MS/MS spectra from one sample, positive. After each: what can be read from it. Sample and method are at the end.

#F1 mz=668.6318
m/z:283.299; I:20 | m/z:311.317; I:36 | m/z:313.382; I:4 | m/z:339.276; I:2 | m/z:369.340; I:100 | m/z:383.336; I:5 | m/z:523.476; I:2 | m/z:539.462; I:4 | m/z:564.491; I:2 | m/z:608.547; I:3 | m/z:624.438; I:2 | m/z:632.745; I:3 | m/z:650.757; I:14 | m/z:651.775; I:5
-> Tentative composition C45H82NO2+. Confidence 0.73. RT = 1767 s.
Peak assignments: 283.299: C19H39O+ | 369.340: C26H43N+•

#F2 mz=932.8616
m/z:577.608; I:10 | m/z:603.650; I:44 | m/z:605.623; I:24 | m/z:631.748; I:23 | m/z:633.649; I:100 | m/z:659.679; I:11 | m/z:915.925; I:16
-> Composition C59H114NO6+; not identified further. This scan alone may not settle the call. RT = 1770 s

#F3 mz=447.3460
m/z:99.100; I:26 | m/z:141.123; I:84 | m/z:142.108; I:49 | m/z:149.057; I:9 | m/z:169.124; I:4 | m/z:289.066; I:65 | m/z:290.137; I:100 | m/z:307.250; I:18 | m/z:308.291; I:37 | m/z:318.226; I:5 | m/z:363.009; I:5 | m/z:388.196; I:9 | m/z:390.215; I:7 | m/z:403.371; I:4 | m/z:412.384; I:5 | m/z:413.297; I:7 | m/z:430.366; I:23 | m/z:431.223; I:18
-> Tentative composition C28H47O4+. This scan alone may not settle the call. Much of the strong signal is not assigned to this ion. RT = 1906 s

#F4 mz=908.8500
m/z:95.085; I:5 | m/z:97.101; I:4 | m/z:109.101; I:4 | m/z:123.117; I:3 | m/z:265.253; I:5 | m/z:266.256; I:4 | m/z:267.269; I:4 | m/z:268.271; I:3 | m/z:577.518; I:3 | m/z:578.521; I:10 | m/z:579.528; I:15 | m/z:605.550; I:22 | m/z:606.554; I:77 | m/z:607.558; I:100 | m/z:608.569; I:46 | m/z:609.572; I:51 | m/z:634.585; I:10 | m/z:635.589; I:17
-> Tentative composition C57H112NO6+. What was isolated is the M+2 isotope of that ion. RT = 1773 s

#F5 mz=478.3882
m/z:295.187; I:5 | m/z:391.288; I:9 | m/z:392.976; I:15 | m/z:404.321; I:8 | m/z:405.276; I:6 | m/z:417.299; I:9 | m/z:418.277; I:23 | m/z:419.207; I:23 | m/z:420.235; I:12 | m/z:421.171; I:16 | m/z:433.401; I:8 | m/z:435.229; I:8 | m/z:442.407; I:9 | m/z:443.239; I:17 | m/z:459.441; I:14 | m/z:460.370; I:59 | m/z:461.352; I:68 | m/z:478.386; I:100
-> Tentative composition C29H52NO4+. This scan alone may not settle the call. RT = 1855 s

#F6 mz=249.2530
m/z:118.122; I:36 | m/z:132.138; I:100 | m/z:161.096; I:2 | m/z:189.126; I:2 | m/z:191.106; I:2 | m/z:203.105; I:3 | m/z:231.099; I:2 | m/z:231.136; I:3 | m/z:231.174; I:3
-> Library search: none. No confident formula. Low-mass fragments fit 132.138 C7H18NO+, 118.122 C6H16NO+. RT = 1805 s

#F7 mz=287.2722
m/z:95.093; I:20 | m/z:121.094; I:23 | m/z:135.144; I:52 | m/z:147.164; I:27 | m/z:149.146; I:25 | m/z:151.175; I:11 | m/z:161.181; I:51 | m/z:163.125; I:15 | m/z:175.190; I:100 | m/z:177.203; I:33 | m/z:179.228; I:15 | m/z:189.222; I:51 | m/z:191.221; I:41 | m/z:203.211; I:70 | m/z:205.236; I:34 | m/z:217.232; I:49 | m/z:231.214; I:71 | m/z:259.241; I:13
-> Composition C21H35+; not identified further. This scan alone may not settle the call. Much of the strong signal is not assigned to this ion. RT = 1766 s

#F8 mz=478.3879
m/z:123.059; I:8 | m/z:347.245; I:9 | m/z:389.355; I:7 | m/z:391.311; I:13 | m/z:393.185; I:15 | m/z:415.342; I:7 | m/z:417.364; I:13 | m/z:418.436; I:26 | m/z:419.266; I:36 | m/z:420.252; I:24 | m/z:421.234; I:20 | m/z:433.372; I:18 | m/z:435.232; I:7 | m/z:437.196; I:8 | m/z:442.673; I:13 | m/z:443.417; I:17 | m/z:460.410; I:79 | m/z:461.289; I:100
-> Tentative composition C29H52NO4+. This scan alone may not settle the call. RT = 1807 s

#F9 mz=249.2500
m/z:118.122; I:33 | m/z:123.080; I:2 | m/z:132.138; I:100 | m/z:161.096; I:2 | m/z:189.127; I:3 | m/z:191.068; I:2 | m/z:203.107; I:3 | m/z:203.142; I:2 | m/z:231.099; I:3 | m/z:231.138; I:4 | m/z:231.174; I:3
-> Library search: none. No confident formula. RT = 1918 s

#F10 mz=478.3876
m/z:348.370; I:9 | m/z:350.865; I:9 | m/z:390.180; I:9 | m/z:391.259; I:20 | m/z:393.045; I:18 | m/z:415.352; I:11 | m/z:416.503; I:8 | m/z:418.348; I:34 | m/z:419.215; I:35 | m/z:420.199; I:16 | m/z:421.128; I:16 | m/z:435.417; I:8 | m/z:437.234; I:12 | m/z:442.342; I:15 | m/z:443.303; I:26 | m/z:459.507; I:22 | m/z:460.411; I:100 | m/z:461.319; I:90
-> Tentative composition C29H52NO4+. This scan alone may not settle the call. RT = 1910 s

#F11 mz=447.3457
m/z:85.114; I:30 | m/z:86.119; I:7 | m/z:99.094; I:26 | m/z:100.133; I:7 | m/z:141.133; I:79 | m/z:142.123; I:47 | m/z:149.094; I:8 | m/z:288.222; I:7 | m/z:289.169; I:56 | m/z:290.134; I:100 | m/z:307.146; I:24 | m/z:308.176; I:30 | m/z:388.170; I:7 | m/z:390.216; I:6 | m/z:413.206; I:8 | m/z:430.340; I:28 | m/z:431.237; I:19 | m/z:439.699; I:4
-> Tentative composition C28H47O4+. This scan alone may not settle the call. Much of the strong signal is not assigned to this ion. RT = 1812 s

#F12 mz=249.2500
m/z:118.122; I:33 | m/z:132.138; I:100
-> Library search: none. No confident formula. RT = 1788 s

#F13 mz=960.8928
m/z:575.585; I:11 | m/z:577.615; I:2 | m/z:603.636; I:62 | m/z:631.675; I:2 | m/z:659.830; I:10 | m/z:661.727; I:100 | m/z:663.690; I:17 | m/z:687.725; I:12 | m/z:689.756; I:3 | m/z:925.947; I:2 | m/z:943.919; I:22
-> Composition C61H118NO6+; not identified further. This scan alone may not settle the call. RT = 1824 s

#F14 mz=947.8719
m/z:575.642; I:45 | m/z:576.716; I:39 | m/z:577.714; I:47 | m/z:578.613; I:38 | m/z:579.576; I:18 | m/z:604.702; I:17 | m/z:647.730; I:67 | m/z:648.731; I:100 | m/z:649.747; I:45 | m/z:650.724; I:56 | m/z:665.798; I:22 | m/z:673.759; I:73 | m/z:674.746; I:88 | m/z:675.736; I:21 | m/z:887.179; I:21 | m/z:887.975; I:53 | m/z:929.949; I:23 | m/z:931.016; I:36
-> Tentative composition C59H115N2O6+. This scan alone may not settle the call. RT = 1775 s

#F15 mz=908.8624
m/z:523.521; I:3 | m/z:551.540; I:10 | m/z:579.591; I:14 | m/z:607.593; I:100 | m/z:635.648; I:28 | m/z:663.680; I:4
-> Composition C57H114NO6+; not identified further. RT = 1824 s

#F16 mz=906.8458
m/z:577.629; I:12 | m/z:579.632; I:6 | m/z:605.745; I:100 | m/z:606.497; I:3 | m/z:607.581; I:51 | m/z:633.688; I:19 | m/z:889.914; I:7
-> Tentative composition C57H112NO6+. RT = 1769 s

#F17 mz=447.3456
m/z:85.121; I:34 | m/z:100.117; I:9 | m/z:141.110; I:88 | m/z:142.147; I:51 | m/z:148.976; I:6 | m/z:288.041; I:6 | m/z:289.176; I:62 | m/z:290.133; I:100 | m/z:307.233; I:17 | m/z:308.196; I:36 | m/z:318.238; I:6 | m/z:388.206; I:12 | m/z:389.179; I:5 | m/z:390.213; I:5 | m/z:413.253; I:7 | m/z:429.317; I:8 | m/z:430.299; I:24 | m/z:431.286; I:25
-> Tentative composition C28H47O4+. This scan alone may not settle the call. Much of the strong signal is not assigned to this ion. RT = 1845 s

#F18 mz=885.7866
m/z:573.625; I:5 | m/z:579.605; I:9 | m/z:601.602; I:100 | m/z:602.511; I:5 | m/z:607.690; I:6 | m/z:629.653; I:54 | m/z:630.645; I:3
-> Composition C55H106NaO6+; not identified further. This scan alone may not settle the call. RT = 1774 s

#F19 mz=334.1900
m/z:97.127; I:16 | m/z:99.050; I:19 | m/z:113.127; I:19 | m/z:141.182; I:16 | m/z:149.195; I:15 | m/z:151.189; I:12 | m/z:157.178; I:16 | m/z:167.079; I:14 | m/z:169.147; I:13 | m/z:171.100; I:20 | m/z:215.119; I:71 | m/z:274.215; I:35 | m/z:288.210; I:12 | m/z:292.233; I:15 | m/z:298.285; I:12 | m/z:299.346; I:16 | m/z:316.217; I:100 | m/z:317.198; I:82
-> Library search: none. No confident formula. RT = 1857 s

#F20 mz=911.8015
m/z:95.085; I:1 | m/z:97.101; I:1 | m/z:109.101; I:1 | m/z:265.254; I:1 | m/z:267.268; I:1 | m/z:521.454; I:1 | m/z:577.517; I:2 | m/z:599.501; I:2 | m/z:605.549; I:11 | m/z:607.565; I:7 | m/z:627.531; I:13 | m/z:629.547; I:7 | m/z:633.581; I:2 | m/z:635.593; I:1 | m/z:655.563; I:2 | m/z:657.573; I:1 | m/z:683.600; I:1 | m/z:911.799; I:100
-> Ion C57H108NaO6+, likely [M+Na]+ of C57H108O6; structure open. Class: Glycerolipids. Confidence 0.84. RT = 1785 s.
Peak assignments: 95.085: C7H11+ | 97.101: C7H13+ | 109.101: C8H13+ | 267.268: C18H35O+ | 599.501: C37H68NaO4+ | 627.531: C39H72NaO4+ | 655.563: C41H76NaO4+ | 911.799: C57H108NaO6+ precursor

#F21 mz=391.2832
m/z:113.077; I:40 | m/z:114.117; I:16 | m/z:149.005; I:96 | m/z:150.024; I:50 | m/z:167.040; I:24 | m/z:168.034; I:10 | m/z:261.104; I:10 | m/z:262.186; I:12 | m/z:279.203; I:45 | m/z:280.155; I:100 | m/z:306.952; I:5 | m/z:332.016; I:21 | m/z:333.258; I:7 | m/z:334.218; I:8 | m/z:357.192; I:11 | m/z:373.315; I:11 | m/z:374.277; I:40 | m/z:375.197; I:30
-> Composition C24H39O4+; not identified further. This scan alone may not settle the call. Much of the strong signal is not assigned to this ion. RT = 1861 s

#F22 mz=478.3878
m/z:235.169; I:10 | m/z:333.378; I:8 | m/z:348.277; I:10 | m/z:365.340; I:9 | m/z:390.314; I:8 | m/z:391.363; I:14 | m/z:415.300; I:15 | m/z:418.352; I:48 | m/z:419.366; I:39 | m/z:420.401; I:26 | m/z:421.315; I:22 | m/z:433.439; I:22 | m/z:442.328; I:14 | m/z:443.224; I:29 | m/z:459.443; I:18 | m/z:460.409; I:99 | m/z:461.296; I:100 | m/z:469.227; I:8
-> Tentative composition C29H52NO4+. RT = 1884 s

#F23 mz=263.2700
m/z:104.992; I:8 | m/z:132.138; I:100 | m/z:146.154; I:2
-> Tentative composition C14H35N2O2+. Confidence 0.74. RT = 1835 s.
Peak assignments: 132.138: C7H18NO+

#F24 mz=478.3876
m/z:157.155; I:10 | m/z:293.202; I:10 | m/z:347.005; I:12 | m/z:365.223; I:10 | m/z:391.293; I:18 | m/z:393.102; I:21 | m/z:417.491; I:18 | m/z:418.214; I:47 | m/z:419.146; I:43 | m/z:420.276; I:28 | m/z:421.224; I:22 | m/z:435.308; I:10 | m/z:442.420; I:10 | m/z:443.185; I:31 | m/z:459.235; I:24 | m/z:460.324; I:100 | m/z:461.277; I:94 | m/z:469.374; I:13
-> Tentative composition C29H52NO4+. This scan alone may not settle the call. RT = 1947 s

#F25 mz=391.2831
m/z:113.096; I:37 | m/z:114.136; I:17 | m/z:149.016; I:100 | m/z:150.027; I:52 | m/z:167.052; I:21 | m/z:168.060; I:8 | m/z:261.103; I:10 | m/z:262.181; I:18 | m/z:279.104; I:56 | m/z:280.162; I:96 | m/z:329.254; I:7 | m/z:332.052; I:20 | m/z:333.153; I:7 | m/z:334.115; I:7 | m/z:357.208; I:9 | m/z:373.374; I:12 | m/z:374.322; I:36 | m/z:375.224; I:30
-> Tentative composition C24H39O4+. Much of the strong signal is not assigned to this ion. RT = 1809 s

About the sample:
Acquired on: LTQ Velos ETD
This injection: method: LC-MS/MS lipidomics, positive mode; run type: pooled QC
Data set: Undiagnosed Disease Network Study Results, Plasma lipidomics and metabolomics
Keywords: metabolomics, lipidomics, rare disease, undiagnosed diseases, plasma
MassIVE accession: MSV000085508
